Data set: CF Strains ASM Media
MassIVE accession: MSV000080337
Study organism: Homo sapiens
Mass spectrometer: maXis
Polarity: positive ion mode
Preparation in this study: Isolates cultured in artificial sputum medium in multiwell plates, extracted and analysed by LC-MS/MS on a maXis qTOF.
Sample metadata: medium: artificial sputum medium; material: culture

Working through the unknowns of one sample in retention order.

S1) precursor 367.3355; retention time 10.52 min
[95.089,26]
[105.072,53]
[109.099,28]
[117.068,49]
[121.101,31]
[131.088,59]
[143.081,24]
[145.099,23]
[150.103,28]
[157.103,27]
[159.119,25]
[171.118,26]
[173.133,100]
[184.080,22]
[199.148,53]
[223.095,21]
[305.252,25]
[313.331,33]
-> Ion formula probably C27H43+. Much of the strong signal is not assigned to this ion.

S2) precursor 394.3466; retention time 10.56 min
[106.065,2] C7H8N+
[108.075,2]
[119.079,2]
[124.085,2]
[134.097,41] C9H12N+
[135.101,5]
[196.116,2]
[212.070,2]
[237.157,2]
[252.173,2]
[282.224,2]
[299.283,2]
[314.204,2]
[322.252,4] C23H32N+
[323.257,6]
[336.274,3]
[392.108,2]
[394.347,100] C28H44N+ precursor
-> Tentatively DODPA, CC(C)(C)CC(C)(C)c1ccc(Nc2ccc(C(C)(C)CC(C)(C)C)cc2)cc1 (C28H43N, [M+H]+). (p = 0.55).
Structure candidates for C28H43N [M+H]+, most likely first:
  DODPA, CC(C)(C)CC(C)(C)c1ccc(Nc2ccc(C(C)(C)CC(C)(C)C)cc2)cc1 (0.55)
  CCC(C)CC(C)(C)c1ccc(Nc2ccc(C(C)(C)CC(C)(C)C)cc2)cc1 (0.08)
  not listed (0.37)

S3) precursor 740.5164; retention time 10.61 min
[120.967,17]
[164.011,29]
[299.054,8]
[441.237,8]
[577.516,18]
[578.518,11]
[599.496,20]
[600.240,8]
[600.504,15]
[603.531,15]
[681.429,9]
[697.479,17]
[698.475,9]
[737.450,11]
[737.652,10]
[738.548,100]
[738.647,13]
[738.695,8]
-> Ion formula probably C39H76NNaO8P+. This scan alone may not settle the call.

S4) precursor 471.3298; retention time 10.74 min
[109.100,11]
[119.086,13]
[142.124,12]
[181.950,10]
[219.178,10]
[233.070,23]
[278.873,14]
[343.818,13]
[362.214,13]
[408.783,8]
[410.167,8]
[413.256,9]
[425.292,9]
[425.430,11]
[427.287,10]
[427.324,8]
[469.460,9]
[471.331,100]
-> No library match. Formula: undetermined. Low-mass fragments fit 142.124 C8H16NO+, 119.086 C9H11+.

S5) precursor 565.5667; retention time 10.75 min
[151.152,7]
[178.009,7]
[216.061,7]
[280.116,7]
[281.296,16] C18H37N2+
[282.281,85] C18H36NO+
[283.285,18]
[290.823,7]
[299.308,19] C18H39N2O+
[300.312,10]
[309.109,9]
[309.323,23]
[309.938,7]
[310.311,100] C20H40NO+
[311.315,39]
[327.336,19] C20H43N2O+
[328.337,7]
[563.340,8]
-> Tentatively N-[2-(hexadecanoylamino)ethyl]octadecanamide, CCCCCCCCCCCCCCCCCC(=O)NCCNC(=O)CCCCCCCCCCCCCCC or a related isomer (C36H72N2O2, [M+H]+). This scan alone may not settle the call. (p = 0.69).
Structure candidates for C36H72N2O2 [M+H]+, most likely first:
  N-[2-(hexadecanoylamino)ethyl]octadecanamide, CCCCCCCCCCCCCCCCCC(=O)NCCNC(=O)CCCCCCCCCCCCCCC (0.69)
  not listed (0.31)

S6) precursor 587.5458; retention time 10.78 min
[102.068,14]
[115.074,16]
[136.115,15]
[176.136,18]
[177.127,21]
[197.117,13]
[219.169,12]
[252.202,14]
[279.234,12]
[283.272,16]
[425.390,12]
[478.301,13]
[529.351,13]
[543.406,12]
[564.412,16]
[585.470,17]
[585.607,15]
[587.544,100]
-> Ion formula probably C36H72N2NaO2+. Another ion of the same compound would help confirm this.

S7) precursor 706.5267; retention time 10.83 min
[165.170,12]
[225.109,12]
[278.136,14]
[282.312,13]
[325.158,19] C24H21O+
[327.255,14] C19H35O4+
[352.138,13] C17H22NO7+
[370.155,16]
[418.260,15] C24H36NO5+
[433.233,12]
[483.272,16]
[563.501,30] C36H67O4+
[594.398,39] C33H56NO8+
[594.465,13]
[595.407,24]
[596.409,20]
[702.505,22]
[706.528,100] C41H72NO8+ precursor
-> Ion formula probably C41H72NO8+.

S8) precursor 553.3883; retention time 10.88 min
[97.097,8]
[250.249,9]
[263.196,7]
[265.201,8] C13H29O5+
[268.292,10]
[272.164,8]
[298.345,11]
[313.179,100]
[314.186,21]
[327.143,9]
[340.376,7]
[402.345,7]
[511.246,7]
[539.553,8]
[550.276,8]
[550.628,20]
[551.632,23]
[553.390,24] C33H54NaO5+ precursor
-> Tentatively vitamin e succinate, Cc1c(C)c2c(c(C)c1OC(=O)CCC(=O)O)CCC(C)(CCCC(C)CCCC(C)CCCC(C)C)O2 or a related isomer (C33H54O5, [M+Na]+). (p = 0.58).
Structure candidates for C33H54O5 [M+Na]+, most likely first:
  vitamin e succinate, Cc1c(C)c2c(c(C)c1OC(=O)CCC(=O)O)CCC(C)(CCCC(C)CCCC(C)CCCC(C)C)O2 (0.58)
  not listed (0.42)

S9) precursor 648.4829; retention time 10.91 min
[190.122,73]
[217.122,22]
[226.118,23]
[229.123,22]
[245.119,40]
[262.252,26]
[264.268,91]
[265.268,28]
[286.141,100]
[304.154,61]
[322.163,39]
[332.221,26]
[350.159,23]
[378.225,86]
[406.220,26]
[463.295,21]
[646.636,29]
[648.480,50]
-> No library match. Ranked ion formulas (unconfirmed): C38H66NO7+ (score 0.43, explains 91%).

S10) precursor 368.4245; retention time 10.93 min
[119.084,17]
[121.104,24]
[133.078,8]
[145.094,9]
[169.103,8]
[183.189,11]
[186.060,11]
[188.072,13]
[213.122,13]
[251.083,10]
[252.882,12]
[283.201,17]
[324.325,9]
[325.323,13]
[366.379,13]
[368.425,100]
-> Ion formula probably C25H54N+. This scan alone may not settle the call. Much of the strong signal is not assigned to this ion.

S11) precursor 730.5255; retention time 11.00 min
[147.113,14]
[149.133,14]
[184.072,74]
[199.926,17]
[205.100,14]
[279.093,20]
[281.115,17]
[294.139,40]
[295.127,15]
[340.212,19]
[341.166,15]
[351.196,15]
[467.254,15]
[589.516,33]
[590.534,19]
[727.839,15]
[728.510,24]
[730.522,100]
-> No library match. Formula: undetermined. Low-mass fragments fit 149.133 C11H17+.

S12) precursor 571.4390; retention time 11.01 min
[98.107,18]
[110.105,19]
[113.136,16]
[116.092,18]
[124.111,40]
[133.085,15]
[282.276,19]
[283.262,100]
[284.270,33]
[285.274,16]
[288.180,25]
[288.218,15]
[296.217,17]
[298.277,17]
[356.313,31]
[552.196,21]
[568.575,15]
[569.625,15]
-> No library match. Formula: undetermined.

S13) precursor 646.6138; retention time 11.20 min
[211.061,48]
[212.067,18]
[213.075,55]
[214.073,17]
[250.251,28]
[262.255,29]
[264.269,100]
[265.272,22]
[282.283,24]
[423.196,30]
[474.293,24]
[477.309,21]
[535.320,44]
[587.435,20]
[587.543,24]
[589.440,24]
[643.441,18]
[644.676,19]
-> C42H80NO3+; most likely C42H79NO3 as [M+H]+. No structure assigned. Much of the strong signal is not assigned to this ion.

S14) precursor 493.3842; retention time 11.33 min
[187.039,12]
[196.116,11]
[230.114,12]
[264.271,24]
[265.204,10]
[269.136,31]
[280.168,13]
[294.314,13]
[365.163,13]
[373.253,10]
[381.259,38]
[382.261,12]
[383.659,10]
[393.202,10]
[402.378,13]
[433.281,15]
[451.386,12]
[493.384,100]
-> Ion formula probably C28H54NaO5+. This scan alone may not settle the call.

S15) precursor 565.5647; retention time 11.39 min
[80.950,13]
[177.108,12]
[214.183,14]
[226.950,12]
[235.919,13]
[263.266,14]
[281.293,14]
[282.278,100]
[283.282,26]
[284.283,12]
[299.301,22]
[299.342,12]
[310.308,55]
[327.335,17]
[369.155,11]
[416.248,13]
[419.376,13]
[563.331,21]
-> Ion formula probably C36H73N2O2+. This scan alone may not settle the call.
